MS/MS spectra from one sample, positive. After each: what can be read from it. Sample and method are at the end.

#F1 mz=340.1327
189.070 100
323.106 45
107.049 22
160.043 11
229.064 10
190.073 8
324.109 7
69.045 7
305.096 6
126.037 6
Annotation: Tentative composition C15H22N3O4S+. Estimated probability 0.89. RT 36 s.
Fragment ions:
- 69.045 = C3H5N2+
- 107.049 = C7H7O+
- 126.037 = C6H8NS+
- 160.043 = C6H10NO2S+
- 189.070 = C7H13N2O2S+
- 229.064 = C9H13N2O3S+
- 305.096 = C15H17N2O3S+ (loss of H2O + NH3)
- 323.106 = C15H19N2O4S+ (loss of NH3)

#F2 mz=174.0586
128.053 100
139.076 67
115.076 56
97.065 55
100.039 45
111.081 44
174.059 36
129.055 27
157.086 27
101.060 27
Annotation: Tentative composition C7H12NO2S+. Estimated probability 0.57. RT 31 s.
Fragment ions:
- 97.065 = C6H9O+ (loss of CH3NOS)
- 100.039 = C4H6NO2+ (loss of C3H6S)
- 101.060 = C5H9O2+ (loss of C2H3NS)
- 111.081 = C7H11O+ (loss of HNOS)
- 115.076 = C6H11O2+ (loss of CHNS)
- 128.053 = C6H10NS+ (loss of CH2O2)
- 174.059 = precursor

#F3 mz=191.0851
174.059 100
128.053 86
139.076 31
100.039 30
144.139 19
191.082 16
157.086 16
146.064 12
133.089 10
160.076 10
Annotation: Tentative composition C7H15N2O2S+. Estimated probability 0.82. RT 26 s.
Chance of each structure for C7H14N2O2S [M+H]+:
- 2-(3-aminopropyl)-1,3-thiazolidine-4-carboxylic acid, NCCCC1NC(C(=O)O)CS1 (0.09)
- CC1(C)SC(CN)NC1C(=O)O (0.04)
- not listed (0.87)
Fragment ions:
- 100.039 = C4H6NO2+ (loss of C3H9NS)
- 128.053 = C6H10NS+ (loss of CH5NO2)
- 146.064 = C6H12NOS+ (loss of CH3NO)
- 174.059 = C7H12NO2S+ (loss of NH3)

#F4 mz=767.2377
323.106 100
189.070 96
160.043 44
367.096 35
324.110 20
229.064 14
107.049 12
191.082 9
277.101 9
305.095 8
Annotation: Tentative composition C32H43N6O12S2+. Estimated probability 0.90. RT 29 s.
Chance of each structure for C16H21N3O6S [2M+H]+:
- amoxicilloic acid, CC1(C)SC(C(NC(=O)C(N)c2ccc(O)cc2)C(=O)O)NC1C(=O)O (0.30)
- CC(C)(S)C(N=CC(NC(=O)C(N)c1ccc(O)cc1)C(=O)O)C(=O)O (0.06)
- not listed (0.64)
Fragment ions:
- 107.049 = C7H7O+
- 160.043 = C6H10NO2S+
- 191.082 = C10H11N2O2+
- 323.106 = C15H19N2O4S+

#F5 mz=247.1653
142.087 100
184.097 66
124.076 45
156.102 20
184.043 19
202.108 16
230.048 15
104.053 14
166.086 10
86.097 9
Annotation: Tentative composition C11H23N2O4+. Estimated probability 0.78. RT 38 s.
Fragment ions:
- 86.097 = C5H12N+
- 124.076 = C7H10NO+
- 142.087 = C7H12NO2+
- 156.102 = C8H14NO2+ (loss of C3H9NO2)
- 166.086 = C9H12NO2+ (loss of C2H11NO2)
- 184.097 = C9H14NO3+ (loss of C2H9NO)
- 202.108 = C9H16NO4+ (loss of C2H7N)

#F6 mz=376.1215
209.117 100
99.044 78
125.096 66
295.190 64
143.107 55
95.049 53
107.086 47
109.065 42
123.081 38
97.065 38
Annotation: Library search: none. Formula candidates: C19H22NO5S+ (score 0.76, explains 90%). Top candidate: [M+H]+ of C19H21NO5S. Under C19H22NO5S+: fragment formulas: 209.117 C12H17O3+, 143.107 C8H15O2+, 125.096 C8H13O+, 123.081 C8H11O+, 109.065 C7H9O+, 107.086 C8H11+, 99.044 C5H7O2+, 97.065 C6H9O+, 95.049 C6H7O+. RT 164 s.

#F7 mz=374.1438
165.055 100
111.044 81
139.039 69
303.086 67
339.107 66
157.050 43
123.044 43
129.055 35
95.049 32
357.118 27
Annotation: [M+NH4]+ of C16H20O9; a weak lead is O=C(CCc1ccc(O)c(O)c1)OC1CC(O)(C(=O)O)CC(O)C1O or something close to it. Estimated probability 0.50. RT 126 s.
Fragment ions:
- 95.049 = C6H7O+
- 111.044 = C6H7O2+
- 123.044 = C7H7O2+
- 129.055 = C6H9O3+
- 139.039 = C7H7O3+
- 157.050 = C7H9O4+
- 165.055 = C9H9O3+
- 303.086 = C16H15O6+ (loss of H9NO3)
- 339.107 = C16H19O8+ (loss of H2O + NH3)
- 357.118 = C16H21O9+ (loss of NH3)

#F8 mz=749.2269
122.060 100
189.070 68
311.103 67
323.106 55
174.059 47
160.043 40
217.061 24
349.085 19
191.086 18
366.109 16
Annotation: Likely formula C32H40N6O11S2 ([M+H]+, ion C32H41N6O11S2+). Estimated probability 0.86. RT 157 s.
Chance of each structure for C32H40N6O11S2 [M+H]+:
- CC1(C)SC(C(NC(=O)C(NC(=O)C(NC(=O)C(N)c2ccc(O)cc2)C2NC(C(=O)O)C(C)(C)S2)c2ccc(O)cc2)C(=O)O)NC1C(=O)O (0.35)
- CC1(C)SC(CNC(=O)C(NC(=O)C(NC(=O)C(NC(=O)O)c2ccc(O)cc2)C2NC(C(=O)O)C(C)(C)S2)c2ccc(O)cc2)NC1C(=O)O (in silico) (0.06)
- CC1(C)SC(CN(C(=O)O)C(=O)C(NC(=O)C(NC(=O)C(N)c2ccc(O)cc2)C2NC(C(=O)O)C(C)(C)S2)c2ccc(O)cc2)NC1C(=O)O (in silico) (0.03)
- not listed (0.56)
Fragment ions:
- 122.060 = C7H8NO+
- 160.043 = C6H10NO2S+
- 174.059 = C7H12NO2S+
- 323.106 = C15H19N2O4S+

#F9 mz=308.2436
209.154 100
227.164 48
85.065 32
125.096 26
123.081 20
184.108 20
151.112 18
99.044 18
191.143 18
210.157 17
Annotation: Likely formula C15H30O5 ([M+NH4]+, ion C15H34NO5+). Estimated probability 0.75. RT 115 s.
Fragment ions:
- 85.065 = C5H9O+
- 99.044 = C5H7O2+
- 123.081 = C8H11O+
- 125.096 = C8H13O+
- 151.112 = C10H15O+
- 191.143 = C13H19O+
- 209.154 = C13H21O2+ (loss of C2H13NO3)
- 227.164 = C13H23O3+ (loss of C2H11NO2)

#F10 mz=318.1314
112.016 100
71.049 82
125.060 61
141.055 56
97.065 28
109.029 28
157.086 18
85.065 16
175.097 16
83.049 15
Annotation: Likely formula C15H21NO5 ([M+Na]+, ion C15H21NNaO5+). Another ion of the same compound would help confirm this. Estimated probability 0.79. RT 26 s.
Fragment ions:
- 71.049 = C4H7O+
- 83.049 = C5H7O+
- 85.065 = C5H9O+
- 97.065 = C6H9O+
- 109.029 = C6H5O2+
- 125.060 = C7H9O2+
- 141.055 = C7H9O3+
- 157.086 = C8H13O3+
- 175.097 = C8H15O4+

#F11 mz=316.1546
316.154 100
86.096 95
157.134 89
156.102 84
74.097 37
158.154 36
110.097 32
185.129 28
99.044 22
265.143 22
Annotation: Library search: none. Formula: undetermined. Low-mass fragments fit 158.154 C9H20NO+, 157.134 C8H17N2O+, 156.102 C8H14NO2+, 110.097 C7H12N+, 99.044 C5H7O2+, 86.096 C5H12N+, 74.097 C4H12N+. RT 156 s.

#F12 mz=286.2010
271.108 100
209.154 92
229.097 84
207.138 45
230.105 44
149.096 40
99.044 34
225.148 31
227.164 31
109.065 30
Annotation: Tentative composition C15H28NO4+. Estimated probability 0.63. RT 161 s.
Fragment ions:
- 99.044 = C5H7O2+
- 109.065 = C7H9O+
- 149.096 = C10H13O+
- 207.138 = C13H19O2+ (loss of C2H9NO2)
- 209.154 = C13H21O2+ (loss of C2H7NO2)
- 225.148 = C13H21O3+ (loss of C2H7NO)
- 227.164 = C13H23O3+ (loss of C2H5NO)

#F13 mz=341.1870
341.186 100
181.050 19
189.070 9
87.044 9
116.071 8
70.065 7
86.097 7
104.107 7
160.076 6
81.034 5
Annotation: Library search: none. Formula: undetermined. Low-mass fragments fit 116.071 C5H10NO2+, 104.107 C5H14NO+, 87.044 C4H7O2+, 86.097 C5H12N+, 81.034 C5H5O+, 70.065 C4H8N+. RT 82 s.

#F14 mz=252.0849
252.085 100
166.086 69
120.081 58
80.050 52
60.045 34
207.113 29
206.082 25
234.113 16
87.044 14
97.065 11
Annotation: Tentative composition C10H15NNaO5+. Another ion of the same compound would help confirm this. Estimated probability 0.70. RT 52 s.
Fragment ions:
- 60.045 = C2H6NO+
- 80.050 = C5H6N+
- 87.044 = C4H7O2+
- 97.065 = C6H9O+
- 120.081 = C8H10N+
- 166.086 = C9H12NO2+ (loss of CH3NaO3)
- 252.085 = precursor

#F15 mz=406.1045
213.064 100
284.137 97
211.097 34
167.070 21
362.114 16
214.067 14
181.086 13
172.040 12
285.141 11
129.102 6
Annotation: Tentative composition C16H21N3NaO6S+. Estimated probability 0.57. RT 30 s.
Chance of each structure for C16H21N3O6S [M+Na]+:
- amoxicilloic acid, CC1(C)SC(C(NC(=O)C(N)c2ccc(O)cc2)C(=O)O)NC1C(=O)O (0.45)
- not listed (0.55)
Fragment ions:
- 129.102 = C6H13N2O+
- 167.070 = C9H11O3+
- 181.086 = C10H13O3+
- 211.097 = C11H15O4+
- 213.064 = C10H10N2NaO2+
- 284.137 = C14H19N3NaO2+
- 362.114 = C15H21N3NaO4S+ (loss of CO2)

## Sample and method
Sample origin: Homo sapiens
MS platform: Q Exactive
Study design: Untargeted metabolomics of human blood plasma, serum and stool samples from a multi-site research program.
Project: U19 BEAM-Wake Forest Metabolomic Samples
